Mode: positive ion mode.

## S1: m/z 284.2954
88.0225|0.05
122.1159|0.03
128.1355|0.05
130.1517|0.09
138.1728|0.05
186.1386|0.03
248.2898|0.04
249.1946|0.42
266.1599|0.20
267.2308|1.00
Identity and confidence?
Ion formula probably C18H38NO+. Much of the strong signal is not assigned to this ion. Elutes at 1.1 min.

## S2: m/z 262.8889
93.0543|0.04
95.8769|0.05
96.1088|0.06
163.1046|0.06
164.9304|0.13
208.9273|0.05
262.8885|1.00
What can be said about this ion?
Likely inorganic or metal-containing ion. A better scan would help confirm this. Confidence 0.78. Elutes at 1.2 min.

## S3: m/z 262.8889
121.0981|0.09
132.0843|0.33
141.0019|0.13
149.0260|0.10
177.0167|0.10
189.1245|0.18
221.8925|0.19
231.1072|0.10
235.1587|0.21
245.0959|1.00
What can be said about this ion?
Likely inorganic or metal-containing ion. A better scan would help confirm this. Confidence 0.78. Elutes at 1.2 min.

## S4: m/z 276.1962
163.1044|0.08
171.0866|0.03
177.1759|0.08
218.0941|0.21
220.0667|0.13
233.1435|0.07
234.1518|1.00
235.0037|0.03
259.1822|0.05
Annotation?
Ion formula probably C17H26NO2+. A better scan would help confirm this. Much of the strong signal is not assigned to this ion. Elutes at 1.3 min.

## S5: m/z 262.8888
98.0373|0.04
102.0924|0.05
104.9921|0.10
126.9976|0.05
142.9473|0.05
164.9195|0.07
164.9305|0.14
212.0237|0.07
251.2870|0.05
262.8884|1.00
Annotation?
Likely inorganic or metal-containing ion. A better scan would help confirm this. Confidence 0.78. Elutes at 1.4 min.

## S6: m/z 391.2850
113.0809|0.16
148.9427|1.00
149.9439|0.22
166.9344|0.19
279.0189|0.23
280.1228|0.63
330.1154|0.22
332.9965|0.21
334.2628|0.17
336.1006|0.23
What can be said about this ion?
The ion is C24H39O4+. A better scan would help confirm this. Much of the strong signal is not assigned to this ion. Elutes at 1.4 min.

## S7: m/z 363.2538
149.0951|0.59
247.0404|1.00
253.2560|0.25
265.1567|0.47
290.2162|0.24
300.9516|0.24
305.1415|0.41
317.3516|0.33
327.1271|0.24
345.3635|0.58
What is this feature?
Ion formula probably C22H35O4+. A better scan would help confirm this. Much of the strong signal is not assigned to this ion. Elutes at 1.4 min.

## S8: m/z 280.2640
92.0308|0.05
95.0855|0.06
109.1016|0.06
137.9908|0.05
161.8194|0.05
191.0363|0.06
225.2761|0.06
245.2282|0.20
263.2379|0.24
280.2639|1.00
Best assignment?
The ion is C18H34NO+. Elutes at 1.4 min.

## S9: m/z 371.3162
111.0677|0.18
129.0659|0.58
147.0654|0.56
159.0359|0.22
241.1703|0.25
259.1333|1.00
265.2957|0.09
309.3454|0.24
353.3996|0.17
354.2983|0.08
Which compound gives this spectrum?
Small ions: 147.0654 C6H11O4+, 129.0659 C5H9N2O2+. Formula: undetermined. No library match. Elutes at 1.4 min.

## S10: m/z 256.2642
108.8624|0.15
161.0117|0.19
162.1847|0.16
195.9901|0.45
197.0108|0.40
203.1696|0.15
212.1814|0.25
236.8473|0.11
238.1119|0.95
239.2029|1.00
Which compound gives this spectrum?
Ion formula probably C16H34NO+. A better scan would help confirm this. Much of the strong signal is not assigned to this ion. Elutes at 1.5 min.

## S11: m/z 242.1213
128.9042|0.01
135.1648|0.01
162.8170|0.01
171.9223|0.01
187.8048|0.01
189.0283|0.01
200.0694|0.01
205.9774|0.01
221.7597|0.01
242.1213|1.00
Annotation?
Ion formula probably C12H20NO2S+. A better scan would help confirm this. Elutes at 1.5 min.

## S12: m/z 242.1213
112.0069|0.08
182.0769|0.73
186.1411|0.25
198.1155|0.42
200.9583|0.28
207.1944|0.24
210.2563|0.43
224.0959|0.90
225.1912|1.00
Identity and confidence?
Ion formula probably C12H20NO2S+. A better scan would help confirm this. Much of the strong signal is not assigned to this ion. Elutes at 1.5 min.

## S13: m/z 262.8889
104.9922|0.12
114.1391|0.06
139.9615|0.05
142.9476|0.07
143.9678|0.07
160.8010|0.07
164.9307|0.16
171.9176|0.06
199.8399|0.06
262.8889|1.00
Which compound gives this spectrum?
Likely inorganic or metal-containing ion. Confidence 0.65. Elutes at 1.5 min.

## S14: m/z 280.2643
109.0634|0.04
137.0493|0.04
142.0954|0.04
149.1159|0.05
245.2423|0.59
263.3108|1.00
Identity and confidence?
The ion is C18H34NO+. A better scan would help confirm this. Much of the strong signal is not assigned to this ion. Elutes at 1.6 min.

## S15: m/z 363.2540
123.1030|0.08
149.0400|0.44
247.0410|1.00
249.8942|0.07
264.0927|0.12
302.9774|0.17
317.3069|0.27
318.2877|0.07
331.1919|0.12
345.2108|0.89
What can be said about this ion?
Ion formula probably C22H35O4+. A better scan would help confirm this. Much of the strong signal is not assigned to this ion. Elutes at 1.6 min.

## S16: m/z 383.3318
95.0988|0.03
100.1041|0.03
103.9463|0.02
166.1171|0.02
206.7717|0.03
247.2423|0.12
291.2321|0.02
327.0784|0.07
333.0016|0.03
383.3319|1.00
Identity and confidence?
Ion formula probably C27H43O+. A better scan would help confirm this. Elutes at 1.6 min.

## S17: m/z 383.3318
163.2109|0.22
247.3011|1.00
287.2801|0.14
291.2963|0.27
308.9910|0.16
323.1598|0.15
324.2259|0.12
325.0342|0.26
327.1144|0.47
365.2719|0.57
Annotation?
Ion formula probably C27H43O+. A better scan would help confirm this. Much of the strong signal is not assigned to this ion. Elutes at 1.6 min.

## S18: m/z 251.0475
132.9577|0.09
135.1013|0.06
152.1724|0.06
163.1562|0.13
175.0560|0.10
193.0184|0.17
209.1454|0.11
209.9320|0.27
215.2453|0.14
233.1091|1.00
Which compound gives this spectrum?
Formula: undetermined. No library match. Elutes at 1.6 min.

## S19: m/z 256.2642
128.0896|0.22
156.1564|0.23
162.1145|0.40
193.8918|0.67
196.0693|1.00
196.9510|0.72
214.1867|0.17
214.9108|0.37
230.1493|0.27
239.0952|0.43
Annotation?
Ion formula probably C16H34NO+. A better scan would help confirm this. Much of the strong signal is not assigned to this ion. Elutes at 1.7 min.

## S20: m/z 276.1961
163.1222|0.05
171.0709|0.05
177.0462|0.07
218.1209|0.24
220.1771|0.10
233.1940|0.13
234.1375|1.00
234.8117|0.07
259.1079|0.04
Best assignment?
Ion formula probably C17H26NO2+. Much of the strong signal is not assigned to this ion. Elutes at 1.7 min.

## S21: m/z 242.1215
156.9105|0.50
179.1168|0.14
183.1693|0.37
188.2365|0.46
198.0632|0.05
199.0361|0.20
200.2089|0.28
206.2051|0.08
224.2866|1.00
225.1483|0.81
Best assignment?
Ion formula probably C12H20NO2S+. A better scan would help confirm this. Much of the strong signal is not assigned to this ion. Elutes at 1.7 min.

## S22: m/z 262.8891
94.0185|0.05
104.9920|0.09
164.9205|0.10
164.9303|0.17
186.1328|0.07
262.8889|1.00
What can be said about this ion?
Likely inorganic or metal-containing ion. A better scan would help confirm this. Confidence 0.78. Elutes at 1.7 min.

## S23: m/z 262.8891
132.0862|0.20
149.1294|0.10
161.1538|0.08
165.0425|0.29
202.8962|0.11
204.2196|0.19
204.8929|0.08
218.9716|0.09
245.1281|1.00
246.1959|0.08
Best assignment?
Likely inorganic or metal-containing ion. A better scan would help confirm this. Confidence 0.78. Elutes at 1.7 min.

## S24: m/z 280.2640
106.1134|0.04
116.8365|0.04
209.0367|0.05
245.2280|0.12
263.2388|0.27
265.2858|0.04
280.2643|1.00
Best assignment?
The ion is C18H34NO+. A better scan would help confirm this. Elutes at 1.8 min.

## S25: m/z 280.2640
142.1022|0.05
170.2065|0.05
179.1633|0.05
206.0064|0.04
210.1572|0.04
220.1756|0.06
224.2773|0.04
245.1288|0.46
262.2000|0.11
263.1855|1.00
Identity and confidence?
The ion is C18H34NO+. A better scan would help confirm this. Much of the strong signal is not assigned to this ion. Elutes at 1.8 min.

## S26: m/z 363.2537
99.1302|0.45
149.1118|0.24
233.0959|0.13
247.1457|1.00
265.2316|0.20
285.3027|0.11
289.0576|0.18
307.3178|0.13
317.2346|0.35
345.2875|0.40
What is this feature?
The ion is C22H35O4+. A better scan would help confirm this. Much of the strong signal is not assigned to this ion. Elutes at 1.8 min.

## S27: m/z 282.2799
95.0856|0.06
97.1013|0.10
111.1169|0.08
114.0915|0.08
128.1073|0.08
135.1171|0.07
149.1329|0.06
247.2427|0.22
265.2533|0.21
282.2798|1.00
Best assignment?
Tentatively the lipid FA 18:1 amide (C18H35NO, [M+H]+). Confidence 0.61. Elutes at 1.8 min.
Annotated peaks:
  282.2798 = C18H36NO+ (precursor)
  265.2533 = C18H33O+ (loss of NH3)
  247.2427 = C18H31+ (loss of H2O + NH3)
  149.1329 = C11H17+ (loss of C7H19NO)
  135.1171 = C10H15+ (loss of C8H21NO)
  128.1073 = C7H14NO+ (loss of C11H22)
  114.0915 = C6H12NO+ (loss of C12H24)
  111.1169 = C8H15+ (loss of C10H21NO)
  97.1013 = C7H13+ (loss of C11H23NO)
  95.0856 = C7H11+ (loss of C11H25NO)

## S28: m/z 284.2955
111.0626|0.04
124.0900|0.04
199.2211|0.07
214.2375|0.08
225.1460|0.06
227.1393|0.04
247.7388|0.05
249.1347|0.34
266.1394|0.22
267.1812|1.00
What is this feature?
Ion formula probably C18H38NO+. Much of the strong signal is not assigned to this ion. Elutes at 1.8 min.

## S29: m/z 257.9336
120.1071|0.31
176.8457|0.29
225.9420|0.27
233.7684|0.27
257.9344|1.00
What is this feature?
Likely inorganic or metal-containing ion. Confidence 0.65. Elutes at 1.9 min.

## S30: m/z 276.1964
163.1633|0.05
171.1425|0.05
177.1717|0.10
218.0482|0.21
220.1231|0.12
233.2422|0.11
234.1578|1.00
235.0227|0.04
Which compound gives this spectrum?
The ion is C17H26NO2+. A better scan would help confirm this. Much of the strong signal is not assigned to this ion. Elutes at 1.9 min.

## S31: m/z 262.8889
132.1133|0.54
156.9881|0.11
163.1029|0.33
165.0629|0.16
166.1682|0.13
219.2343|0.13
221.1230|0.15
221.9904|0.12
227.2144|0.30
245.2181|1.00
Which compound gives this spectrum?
Likely inorganic or metal-containing ion. A better scan would help confirm this. Confidence 0.78. Elutes at 1.9 min.

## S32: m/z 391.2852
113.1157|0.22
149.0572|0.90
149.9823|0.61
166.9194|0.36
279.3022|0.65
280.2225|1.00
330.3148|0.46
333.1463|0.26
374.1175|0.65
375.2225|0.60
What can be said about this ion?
Ion formula probably C24H39O4+. A better scan would help confirm this. Much of the strong signal is not assigned to this ion. Elutes at 1.9 min.

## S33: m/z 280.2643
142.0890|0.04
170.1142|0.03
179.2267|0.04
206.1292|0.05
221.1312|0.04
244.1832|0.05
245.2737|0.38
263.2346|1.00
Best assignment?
The ion is C18H34NO+. A better scan would help confirm this. Elutes at 1.9 min.

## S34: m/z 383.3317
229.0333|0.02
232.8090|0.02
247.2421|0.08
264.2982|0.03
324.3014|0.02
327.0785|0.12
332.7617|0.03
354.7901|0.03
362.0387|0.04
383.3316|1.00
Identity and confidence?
Ion formula probably C27H43O+. A better scan would help confirm this. Elutes at 2.0 min.

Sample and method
Organism or sample type: Homo sapiens
Instrument: LTQ Orbitrap Velos
Treatment: SARS-CoV-2 infection (USA-WA1/2020)
Strain: HEK293T-ACE2
Material: cells
Project: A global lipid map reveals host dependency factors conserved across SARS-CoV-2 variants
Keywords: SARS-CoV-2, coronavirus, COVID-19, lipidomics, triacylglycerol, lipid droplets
